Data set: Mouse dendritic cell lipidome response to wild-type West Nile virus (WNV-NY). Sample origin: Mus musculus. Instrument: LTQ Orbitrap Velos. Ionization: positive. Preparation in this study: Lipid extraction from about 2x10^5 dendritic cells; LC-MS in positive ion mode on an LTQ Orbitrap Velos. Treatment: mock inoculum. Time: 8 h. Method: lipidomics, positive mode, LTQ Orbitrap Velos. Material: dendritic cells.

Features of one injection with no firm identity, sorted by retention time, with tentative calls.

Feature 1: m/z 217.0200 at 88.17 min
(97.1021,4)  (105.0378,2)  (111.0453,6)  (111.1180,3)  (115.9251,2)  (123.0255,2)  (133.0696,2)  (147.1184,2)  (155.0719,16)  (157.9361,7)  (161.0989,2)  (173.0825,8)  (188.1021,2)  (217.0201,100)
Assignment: Formula: undetermined. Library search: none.

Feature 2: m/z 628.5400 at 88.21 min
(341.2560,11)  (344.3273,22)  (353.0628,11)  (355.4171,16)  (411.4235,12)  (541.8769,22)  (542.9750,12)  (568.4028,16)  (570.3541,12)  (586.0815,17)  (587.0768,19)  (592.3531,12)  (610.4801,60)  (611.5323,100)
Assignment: Likely inorganic or metal-containing ion. A better scan would help confirm this.

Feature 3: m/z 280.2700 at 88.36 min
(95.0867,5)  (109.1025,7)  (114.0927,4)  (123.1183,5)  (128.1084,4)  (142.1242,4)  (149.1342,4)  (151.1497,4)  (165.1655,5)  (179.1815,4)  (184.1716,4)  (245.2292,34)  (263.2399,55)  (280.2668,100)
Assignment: Formula: undetermined. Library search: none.

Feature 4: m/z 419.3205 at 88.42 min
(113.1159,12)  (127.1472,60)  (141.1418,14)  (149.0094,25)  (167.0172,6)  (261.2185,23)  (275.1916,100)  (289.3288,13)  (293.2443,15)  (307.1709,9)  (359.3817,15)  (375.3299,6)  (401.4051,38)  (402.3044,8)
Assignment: Ion formula probably C26H43O4+. A better scan would help confirm this. Much of the strong signal is not assigned to this ion.

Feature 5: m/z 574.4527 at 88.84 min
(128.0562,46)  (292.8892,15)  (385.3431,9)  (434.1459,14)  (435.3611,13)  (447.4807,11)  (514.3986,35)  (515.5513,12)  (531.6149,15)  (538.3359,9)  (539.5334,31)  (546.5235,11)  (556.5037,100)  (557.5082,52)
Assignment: Ion formula probably C35H60NO5+. A better scan would help confirm this.

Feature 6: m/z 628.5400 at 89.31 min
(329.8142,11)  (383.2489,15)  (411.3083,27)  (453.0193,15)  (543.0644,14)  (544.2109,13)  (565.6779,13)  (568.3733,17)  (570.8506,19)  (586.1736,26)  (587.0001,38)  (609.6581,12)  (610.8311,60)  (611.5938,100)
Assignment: Likely inorganic or metal-containing ion. A better scan would help confirm this.

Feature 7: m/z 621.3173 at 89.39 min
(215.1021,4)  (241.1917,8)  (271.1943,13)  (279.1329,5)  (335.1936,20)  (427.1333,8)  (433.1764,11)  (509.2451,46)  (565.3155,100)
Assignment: Composition C33H51O7P2+; not identified further. A better scan would help confirm this.

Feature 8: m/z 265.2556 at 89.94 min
(95.0865,19)(C7H11+)  (97.0658,7)(C6H9O+)  (97.1022,20)(C7H13+)  (109.1023,13)(C8H13+)  (111.0817,8)(C7H11O+)  (111.1180,11)(C8H15+)  (121.1025,10)(C9H13+)  (123.1181,7)(C9H15+)  (125.0974,5)(C8H13O+)  (135.1182,10)(C10H15+)  (149.1339,10)(C11H17+)  (163.1499,6)(C12H19+)  (247.2447,19)(C18H31+ loss of H2O)  (265.2551,100)(C18H33O+ (precursor))
Assignment: Composition C18H33O+; not identified further. Likely class: Fatty Acyls.
